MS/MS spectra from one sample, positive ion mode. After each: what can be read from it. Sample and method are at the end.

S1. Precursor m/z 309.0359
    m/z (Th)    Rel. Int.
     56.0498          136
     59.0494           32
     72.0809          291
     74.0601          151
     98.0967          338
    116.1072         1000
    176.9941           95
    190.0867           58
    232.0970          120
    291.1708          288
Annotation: Tentative composition C10H11ClN4NaO4+. This ion alone may not settle the call. Some main peaks are unassigned, so the spectrum may be mixed. Retention 621 s.

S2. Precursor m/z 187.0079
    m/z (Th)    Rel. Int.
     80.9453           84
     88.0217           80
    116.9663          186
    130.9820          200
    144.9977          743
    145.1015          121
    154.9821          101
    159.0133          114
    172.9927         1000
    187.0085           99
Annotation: Losses from the precursor: CO to 159.0133, CH4O to 154.9821, C2H2O to 144.9977. Retention 634 s.

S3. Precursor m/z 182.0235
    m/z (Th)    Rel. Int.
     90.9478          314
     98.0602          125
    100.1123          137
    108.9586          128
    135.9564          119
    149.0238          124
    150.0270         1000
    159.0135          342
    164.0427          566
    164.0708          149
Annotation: Probably not a sample metabolite as such: iron adduct ion, FeC4H14O4+. A better scan would help confirm this. Estimated probability 0.88. Retention 635 s.

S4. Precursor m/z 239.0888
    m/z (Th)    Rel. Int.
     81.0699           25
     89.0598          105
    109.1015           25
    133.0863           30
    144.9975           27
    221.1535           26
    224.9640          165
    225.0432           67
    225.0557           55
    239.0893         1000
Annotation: Composition C10H16NaO5+; not identified further. This ion alone may not settle the call. Retention 636 s.

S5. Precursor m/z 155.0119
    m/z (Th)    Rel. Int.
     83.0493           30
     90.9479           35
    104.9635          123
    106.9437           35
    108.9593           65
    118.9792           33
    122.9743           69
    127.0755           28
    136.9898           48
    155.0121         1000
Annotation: Probably not a sample metabolite as such: iron adduct ion, FeCH11N2O3+. Estimated probability 0.97. Retention 636 s.

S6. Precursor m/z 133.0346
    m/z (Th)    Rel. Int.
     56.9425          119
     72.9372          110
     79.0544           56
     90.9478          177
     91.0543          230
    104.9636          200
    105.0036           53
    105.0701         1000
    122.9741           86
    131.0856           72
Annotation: No annotation. Retention 638 s.

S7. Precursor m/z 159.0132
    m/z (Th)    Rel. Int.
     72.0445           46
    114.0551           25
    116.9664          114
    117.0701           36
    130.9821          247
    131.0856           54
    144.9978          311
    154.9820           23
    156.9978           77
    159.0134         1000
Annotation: Losses from the precursor: C2H4 to 130.9821, C3H6 to 116.9664. Retention 643 s.

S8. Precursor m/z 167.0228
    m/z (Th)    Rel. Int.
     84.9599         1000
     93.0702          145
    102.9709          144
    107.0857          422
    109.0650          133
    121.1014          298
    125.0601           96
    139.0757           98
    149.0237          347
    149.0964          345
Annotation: Not annotated. Retention 643 s.

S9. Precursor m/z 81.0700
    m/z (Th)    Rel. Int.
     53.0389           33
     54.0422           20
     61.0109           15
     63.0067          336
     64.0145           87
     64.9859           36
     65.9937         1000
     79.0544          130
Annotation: Composition C6H9+; not identified further. May be an in-source fragment. Retention 643 s.

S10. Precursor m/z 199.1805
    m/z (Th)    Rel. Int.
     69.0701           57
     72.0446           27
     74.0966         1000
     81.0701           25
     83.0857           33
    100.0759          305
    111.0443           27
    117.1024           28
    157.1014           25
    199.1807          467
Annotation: Tentatively 3-cyclohexyl-1,1-diethylurea, CCN(CC)C(=O)NC1CCCCC1 or a related isomer (C11H22N2O, [M+H]+). Class: Organic carbonic acids and derivatives. Estimated probability 0.51. Retention 646 s.
Possible structures for C11H22N2O [M+H]+ (probability): 3-cyclohexyl-1,1-diethylurea, CCN(CC)C(=O)NC1CCCCC1 28%; something else 72%
Peak formulas, by exact mass: 69.0701 = C5H9+ (C6H14N2O lost); 74.0966 = C4H12N+ (C7H11NO lost); 100.0759 = C5H10NO+ (C6H13N lost); 199.1807 = precursor

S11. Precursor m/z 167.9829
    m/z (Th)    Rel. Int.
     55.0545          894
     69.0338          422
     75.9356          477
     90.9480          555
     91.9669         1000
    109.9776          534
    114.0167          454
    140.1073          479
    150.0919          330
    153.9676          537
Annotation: No annotation. Retention 648 s.

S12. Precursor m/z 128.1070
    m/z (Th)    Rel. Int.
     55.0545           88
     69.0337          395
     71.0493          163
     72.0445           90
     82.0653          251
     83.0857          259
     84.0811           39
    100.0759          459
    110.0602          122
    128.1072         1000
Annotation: Likely formula C7H13NO ([M+H]+, ion C7H14NO+). Estimated probability 0.82. Retention 652 s.
Peak formulas, by exact mass: 55.0545 = C4H7+ (C3H7NO lost); 69.0337 = C4H5O+ (C3H9N lost); 71.0493 = C4H7O+ (C3H7N lost); 72.0445 = C3H6NO+ (C4H8 lost); 82.0653 = C5H8N+ (C2H6O lost); 83.0857 = C6H11+ (CH3NO lost); 84.0811 = C5H10N+ (C2H4O lost); 100.0759 = C5H10NO+ (C2H4 lost); 128.1072 = precursor

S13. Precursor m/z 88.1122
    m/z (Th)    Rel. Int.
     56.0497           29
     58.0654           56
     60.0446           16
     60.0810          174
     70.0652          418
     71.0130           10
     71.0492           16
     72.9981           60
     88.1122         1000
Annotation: Likely formula C5H13N ([M+H]+, ion C5H14N+). Retention 656 s.

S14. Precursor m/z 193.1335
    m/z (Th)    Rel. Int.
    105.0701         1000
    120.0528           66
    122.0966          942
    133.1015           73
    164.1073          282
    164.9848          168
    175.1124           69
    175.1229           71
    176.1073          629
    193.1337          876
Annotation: Likely 3-amino-N-(2-phenylethyl)propanamide, NCCC(=O)NCCc1ccccc1 (C11H16N2O, [M+H]+). Class: Carboxylic acids and derivatives. Estimated probability 0.74. Retention 666 s.
Possible structures for C11H16N2O [M+H]+ (probability): 3-amino-N-(2-phenylethyl)propanamide, NCCC(=O)NCCc1ccccc1 74%; something else 26%
Peak formulas, by exact mass: 105.0701 = C8H9+ from *CCc1ccccc1; 122.0966 = C8H12N+ from *NCCc1ccccc1; 133.1015 = C10H13+ (CH4N2O lost); 164.1073 = C10H14NO+ (CH3N lost); 175.1229 = C11H15N2+ (H2O lost); 176.1073 = C11H14NO+ (NH3 lost); 193.1337 = precursor

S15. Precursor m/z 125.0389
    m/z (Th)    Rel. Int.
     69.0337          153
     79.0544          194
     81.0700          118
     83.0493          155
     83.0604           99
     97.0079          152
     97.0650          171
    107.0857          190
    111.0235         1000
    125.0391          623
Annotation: Losses from the precursor: C2H4 to 97.0079. Retention 680 s.

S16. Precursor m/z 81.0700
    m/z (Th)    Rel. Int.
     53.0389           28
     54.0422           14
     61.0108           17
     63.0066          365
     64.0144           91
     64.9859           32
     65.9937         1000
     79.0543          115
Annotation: Composition C6H9+; not identified further. May be an in-source fragment. Retention 680 s.

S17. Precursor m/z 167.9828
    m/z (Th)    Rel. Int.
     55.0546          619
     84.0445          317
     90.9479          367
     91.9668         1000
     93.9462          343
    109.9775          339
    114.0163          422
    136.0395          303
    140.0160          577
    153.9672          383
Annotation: Unassigned. Retention 684 s.

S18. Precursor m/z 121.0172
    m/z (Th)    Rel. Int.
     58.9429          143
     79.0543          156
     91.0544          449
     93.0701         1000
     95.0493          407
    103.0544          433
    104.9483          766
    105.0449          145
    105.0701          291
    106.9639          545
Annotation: No annotation. Retention 686 s.

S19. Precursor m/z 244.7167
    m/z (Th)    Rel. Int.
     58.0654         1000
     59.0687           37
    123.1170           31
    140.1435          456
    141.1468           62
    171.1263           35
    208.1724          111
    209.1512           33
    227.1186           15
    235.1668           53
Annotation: Unknown. Retention 689 s.

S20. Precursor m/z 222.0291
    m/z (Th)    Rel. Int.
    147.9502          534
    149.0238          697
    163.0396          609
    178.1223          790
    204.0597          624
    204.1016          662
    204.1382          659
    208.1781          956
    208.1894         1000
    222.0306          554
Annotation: Composition C9H10ClNNaO2+; not identified further. This ion alone may not settle the call. Retention 690 s.

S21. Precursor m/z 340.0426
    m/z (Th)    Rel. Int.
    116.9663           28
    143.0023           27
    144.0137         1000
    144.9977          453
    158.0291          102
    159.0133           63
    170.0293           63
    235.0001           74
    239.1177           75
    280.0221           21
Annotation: Tentative formulas, best first: C10H15NO10P+ (77% of fragment height). Retention 691 s.

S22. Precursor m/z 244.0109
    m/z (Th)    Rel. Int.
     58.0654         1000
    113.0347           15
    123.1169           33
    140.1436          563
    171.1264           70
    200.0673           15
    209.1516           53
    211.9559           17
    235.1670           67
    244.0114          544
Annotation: Low-mass fragments fit 58.0654 C3H8N+. Retention 691 s.

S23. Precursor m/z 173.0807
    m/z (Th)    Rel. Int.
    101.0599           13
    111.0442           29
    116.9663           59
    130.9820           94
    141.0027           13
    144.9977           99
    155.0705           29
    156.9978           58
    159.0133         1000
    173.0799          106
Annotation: Tentative composition C8H13O4+. May be an in-source fragment. Some main peaks are unassigned, so the spectrum may be mixed. Retention 696 s.

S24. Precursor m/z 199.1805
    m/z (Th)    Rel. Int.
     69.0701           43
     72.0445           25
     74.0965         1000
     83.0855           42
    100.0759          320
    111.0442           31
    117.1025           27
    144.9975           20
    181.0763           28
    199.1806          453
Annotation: Tentatively 3-cyclohexyl-1,1-diethylurea, CCN(CC)C(=O)NC1CCCCC1 or a related isomer (C11H22N2O, [M+H]+). Class: Organic carbonic acids and derivatives. Estimated probability 0.51. Retention 699 s.
Possible structures for C11H22N2O [M+H]+ (probability): 3-cyclohexyl-1,1-diethylurea, CCN(CC)C(=O)NC1CCCCC1 28%; something else 72%
Peak formulas, by exact mass: 69.0701 = C5H9+ (C6H14N2O lost); 74.0965 = C4H12N+ (C7H11NO lost); 83.0855 = C6H11+ (C5H12N2O lost); 100.0759 = C5H10NO+ (C6H13N lost); 199.1806 = precursor

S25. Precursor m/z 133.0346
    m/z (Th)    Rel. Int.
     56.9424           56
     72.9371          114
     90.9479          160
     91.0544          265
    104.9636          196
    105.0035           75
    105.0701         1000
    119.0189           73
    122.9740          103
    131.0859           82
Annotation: Unknown. Retention 706 s.

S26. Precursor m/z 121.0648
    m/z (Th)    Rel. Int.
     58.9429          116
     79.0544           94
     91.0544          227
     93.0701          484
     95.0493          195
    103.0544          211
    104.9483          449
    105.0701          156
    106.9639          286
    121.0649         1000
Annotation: Composition C8H9O+; not identified further. Retention 711 s.

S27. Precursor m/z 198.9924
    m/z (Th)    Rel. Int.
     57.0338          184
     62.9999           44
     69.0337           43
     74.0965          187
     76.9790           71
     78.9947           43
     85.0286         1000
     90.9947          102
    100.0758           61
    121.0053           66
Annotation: Low-mass fragments fit 57.0338 C3H5O+. Retention 719 s.

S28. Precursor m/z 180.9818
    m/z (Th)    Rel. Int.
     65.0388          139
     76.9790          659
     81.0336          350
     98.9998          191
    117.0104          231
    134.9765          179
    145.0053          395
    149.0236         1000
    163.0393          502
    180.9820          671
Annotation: Tentative composition C6H7Cl2O2+. Estimated probability 0.77. Retention 719 s.
Possible structures for C6H6Cl2O2 [M+H]+ (probability): 1,6-dichlorohex-3-ene-2,5-dione, O=C(C=CC(=O)CCl)CCl 36%; 4-chlorobut-2-ynyl 2-chloroacetate, O=C(CCl)OCC#CCCl 4%; 4-(chloromethyl)-3-(chloromethylidene)oxolan-2-one, O=C1OCC(CCl)C1=CCl 3%; something else 57%
Peak formulas, by exact mass: 65.0388 = C5H5+ (CH2Cl2O2 lost); 76.9790 = C2H2ClO+ (C4H5ClO lost); 81.0336 = C5H5O+ (CH2Cl2O lost); 98.9998 = C5H4Cl+ (CH3ClO2 lost); 117.0104 = C5H6ClO+ (CHClO lost); 134.9765 = C5H5Cl2+ (CH2O2 lost); 145.0053 = C6H6ClO2+ (HCl lost); 180.9820 = precursor

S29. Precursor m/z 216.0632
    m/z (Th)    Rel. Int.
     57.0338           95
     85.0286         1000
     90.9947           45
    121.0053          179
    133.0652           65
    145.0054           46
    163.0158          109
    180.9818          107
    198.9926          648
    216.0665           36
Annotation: Low-mass fragments fit 85.0286 C4H5O2+, 57.0338 C3H5O+. Retention 720 s.

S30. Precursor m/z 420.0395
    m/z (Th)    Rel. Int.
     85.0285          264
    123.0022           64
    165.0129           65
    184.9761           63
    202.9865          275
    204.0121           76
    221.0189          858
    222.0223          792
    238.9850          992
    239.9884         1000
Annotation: Low-mass fragments fit 85.0285 C4H5O2+. Retention 721 s.

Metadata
Mass spectrometer: Q Exactive HF
Setting: river, Luxembourg monitoring
Method: LC-HRMS Q Exactive HF, positive mode
Extract: solid-phase extraction (HLB disk), acetonitrile/water 10:90
Material: river surface water
Study: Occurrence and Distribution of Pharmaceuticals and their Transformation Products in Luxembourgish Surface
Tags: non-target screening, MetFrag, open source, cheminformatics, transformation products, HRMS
